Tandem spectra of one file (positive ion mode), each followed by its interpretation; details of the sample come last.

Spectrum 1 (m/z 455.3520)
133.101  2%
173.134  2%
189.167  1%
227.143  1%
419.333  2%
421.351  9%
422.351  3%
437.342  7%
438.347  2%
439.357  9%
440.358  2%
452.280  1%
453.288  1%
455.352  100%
Ion formula C30H47O3+; adduct and structure open. A better scan would help confirm this. Observed at 424 s.

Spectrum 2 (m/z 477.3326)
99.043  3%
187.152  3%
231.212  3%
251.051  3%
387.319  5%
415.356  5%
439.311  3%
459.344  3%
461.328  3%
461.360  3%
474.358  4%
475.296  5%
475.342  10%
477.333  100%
Best ion formula, uncertain: C30H46NaO3+. A better scan would help confirm this. Observed at 424 s.

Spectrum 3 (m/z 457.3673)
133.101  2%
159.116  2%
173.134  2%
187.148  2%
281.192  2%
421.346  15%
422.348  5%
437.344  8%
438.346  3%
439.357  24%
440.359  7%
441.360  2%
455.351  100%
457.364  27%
Ion formula C30H49O3+; adduct and structure open. A better scan would help confirm this. Observed at 425 s.

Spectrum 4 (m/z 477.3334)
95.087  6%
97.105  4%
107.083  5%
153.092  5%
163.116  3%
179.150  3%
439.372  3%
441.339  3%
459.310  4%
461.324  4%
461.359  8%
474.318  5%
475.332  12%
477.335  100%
Best ion formula, uncertain: C30H46NaO3+. A better scan would help confirm this. Observed at 425 s.

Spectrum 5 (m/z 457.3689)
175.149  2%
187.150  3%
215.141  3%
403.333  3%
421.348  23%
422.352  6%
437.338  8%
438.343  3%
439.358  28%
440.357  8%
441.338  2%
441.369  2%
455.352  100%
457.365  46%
Ion formula C30H49O3+; adduct and structure open. A better scan would help confirm this. Observed at 426 s.

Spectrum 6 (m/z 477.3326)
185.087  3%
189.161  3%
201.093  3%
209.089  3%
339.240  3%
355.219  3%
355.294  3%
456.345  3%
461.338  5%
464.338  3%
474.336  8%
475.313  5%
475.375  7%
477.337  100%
No confident formula. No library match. Observed at 426 s.

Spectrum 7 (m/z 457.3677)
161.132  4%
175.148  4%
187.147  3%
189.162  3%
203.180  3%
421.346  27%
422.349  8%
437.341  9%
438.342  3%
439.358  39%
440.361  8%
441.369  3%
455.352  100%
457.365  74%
Ion formula C30H49O3+; adduct and structure open. A better scan would help confirm this. Observed at 426 s.

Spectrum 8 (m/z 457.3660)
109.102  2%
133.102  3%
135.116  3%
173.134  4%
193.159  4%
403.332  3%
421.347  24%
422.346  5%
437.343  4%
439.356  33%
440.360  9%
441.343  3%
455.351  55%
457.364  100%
Candidate ion formulas, none certain: C30H49O3+ (score 0.94, explains 53%). Under C30H49O3+: fragments: 439.356 C30H47O2+, 421.347 C30H45O+, 193.159 C13H21O+, 109.102 C8H13+. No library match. Observed at 427 s.

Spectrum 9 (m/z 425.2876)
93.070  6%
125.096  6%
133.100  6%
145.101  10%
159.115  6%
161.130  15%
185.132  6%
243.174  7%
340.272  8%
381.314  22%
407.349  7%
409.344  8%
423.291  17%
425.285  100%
Fragments with one fitting formula: 145.101 C11H13+, 125.096 C8H13O+, 93.070 C7H9+. No confident formula. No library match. Observed at 428 s.

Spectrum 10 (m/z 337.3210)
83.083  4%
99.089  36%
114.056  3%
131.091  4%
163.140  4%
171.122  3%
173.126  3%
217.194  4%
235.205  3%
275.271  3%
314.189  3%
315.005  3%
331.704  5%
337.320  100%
Best ion formula, uncertain: C21H41N2O+. A better scan would help confirm this. Observed at 428 s.

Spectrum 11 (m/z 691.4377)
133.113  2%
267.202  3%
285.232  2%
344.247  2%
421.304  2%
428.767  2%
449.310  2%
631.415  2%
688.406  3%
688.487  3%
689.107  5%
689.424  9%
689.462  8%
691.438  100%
Precursor loses C2H4O2 to 631.415. No confident formula. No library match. Observed at 429 s.

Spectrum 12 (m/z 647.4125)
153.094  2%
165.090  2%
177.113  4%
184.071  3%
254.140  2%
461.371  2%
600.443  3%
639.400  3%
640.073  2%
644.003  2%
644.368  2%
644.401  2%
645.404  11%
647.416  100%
No confident formula. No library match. Observed at 430 s.

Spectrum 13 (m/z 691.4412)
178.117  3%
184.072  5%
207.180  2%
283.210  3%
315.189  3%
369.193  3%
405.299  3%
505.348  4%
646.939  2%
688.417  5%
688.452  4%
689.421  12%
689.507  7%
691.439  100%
No confident formula. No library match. Observed at 430 s.

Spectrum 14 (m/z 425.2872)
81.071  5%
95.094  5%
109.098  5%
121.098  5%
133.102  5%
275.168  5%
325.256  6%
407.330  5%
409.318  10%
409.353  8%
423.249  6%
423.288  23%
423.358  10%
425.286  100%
Best ion formula, uncertain: C22H42NaO6+. Observed at 430 s.

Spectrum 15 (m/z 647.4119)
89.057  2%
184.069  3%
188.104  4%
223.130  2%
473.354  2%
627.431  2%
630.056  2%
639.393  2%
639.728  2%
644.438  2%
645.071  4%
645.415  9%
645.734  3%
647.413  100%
No confident formula. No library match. Observed at 431 s.

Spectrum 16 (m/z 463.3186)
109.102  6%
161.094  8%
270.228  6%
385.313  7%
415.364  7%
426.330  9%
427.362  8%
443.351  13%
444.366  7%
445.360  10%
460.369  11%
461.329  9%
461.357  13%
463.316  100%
Ion formula C29H44NaO3+; adduct and structure open. Another ion of the same compound would help confirm this. Observed at 431 s.

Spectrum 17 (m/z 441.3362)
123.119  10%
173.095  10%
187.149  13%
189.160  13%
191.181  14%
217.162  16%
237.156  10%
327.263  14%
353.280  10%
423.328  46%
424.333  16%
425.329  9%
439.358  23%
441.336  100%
Ion formula C29H45O3+; adduct and structure open. Observed at 432 s.

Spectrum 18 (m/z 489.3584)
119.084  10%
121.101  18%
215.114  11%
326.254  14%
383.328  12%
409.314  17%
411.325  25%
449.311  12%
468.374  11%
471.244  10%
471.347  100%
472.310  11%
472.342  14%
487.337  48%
Ion formula C30H49O5+; adduct and structure open. Observed at 432 s.

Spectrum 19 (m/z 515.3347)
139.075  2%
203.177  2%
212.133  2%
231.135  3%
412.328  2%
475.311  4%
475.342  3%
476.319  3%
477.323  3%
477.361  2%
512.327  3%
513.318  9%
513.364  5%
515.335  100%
Best ion formula, uncertain: C29H48NaO6+. Observed at 433 s.

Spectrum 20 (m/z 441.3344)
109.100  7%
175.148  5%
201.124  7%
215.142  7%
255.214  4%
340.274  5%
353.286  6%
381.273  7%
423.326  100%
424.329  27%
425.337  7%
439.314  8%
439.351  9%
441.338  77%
Likely formula C29H44O3 ([M+H]+, ion C29H45O3+). (p = 0.80). Observed at 433 s.
Annotated peaks: 175.148 = C13H19+ | 215.142 = C15H19O+ | 423.326 = C29H43O2+ (H2O lost) | 441.338 = C29H45O3+ precursor

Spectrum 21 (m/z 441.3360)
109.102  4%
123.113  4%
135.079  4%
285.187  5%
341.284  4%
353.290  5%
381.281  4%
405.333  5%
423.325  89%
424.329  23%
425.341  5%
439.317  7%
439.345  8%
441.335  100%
Ion formula C29H45O3+; adduct and structure open. A better scan would help confirm this. (p = 0.95). Observed at 433 s.
Annotated peaks: 109.102 = C8H13+ | 341.284 = C24H37O+ (C5H8O2 lost) | 423.325 = C29H43O2+ (H2O lost) | 441.335 = C29H45O3+ precursor

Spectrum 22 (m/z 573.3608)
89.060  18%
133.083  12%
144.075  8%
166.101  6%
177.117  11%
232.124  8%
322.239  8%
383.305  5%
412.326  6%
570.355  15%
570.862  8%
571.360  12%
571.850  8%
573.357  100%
Fragments with one fitting formula: 89.060 C4H9O2+. No confident formula. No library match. Observed at 435 s.

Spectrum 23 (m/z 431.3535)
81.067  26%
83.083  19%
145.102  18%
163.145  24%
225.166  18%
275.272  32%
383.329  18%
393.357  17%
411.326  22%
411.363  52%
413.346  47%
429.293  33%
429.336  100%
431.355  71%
No confident formula. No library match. Observed at 436 s.

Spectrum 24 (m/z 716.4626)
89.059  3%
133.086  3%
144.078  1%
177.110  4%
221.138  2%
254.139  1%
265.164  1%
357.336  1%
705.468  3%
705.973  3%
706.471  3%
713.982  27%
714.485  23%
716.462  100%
Best ion formula, uncertain: C34H70NO12S+. A better scan would help confirm this. Observed at 440 s.

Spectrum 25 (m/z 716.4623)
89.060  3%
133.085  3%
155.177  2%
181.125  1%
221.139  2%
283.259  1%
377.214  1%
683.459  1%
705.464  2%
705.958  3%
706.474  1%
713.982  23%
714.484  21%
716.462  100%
Best ion formula, uncertain: C34H70NO12S+. A better scan would help confirm this. Observed at 441 s.

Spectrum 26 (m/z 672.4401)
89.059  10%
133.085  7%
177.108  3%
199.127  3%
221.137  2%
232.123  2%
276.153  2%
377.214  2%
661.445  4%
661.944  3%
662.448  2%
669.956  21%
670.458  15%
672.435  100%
Fragments with one fitting formula: 89.059 C4H9O2+. No confident formula. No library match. Observed at 442 s.

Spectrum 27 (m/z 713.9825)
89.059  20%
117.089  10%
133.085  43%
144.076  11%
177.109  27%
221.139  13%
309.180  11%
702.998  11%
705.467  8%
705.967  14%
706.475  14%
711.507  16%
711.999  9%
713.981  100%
Fragments with one fitting formula: 144.076 C5H10N3O2+, 89.059 C4H9O2+. No confident formula. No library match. Observed at 442 s.

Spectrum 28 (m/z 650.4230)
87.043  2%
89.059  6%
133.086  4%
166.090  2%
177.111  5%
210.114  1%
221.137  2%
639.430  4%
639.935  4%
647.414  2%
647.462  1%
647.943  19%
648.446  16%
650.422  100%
Fragments with one fitting formula: 133.086 C6H13O3+, 89.059 C4H9O2+, 87.043 C4H7O2+. No confident formula. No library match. Observed at 443 s.

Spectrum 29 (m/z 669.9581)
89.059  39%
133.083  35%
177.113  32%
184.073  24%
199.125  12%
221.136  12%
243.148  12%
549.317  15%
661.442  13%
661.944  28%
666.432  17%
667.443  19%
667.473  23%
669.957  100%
Fragments with one fitting formula: 89.059 C4H9O2+. No confident formula. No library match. Observed at 443 s.
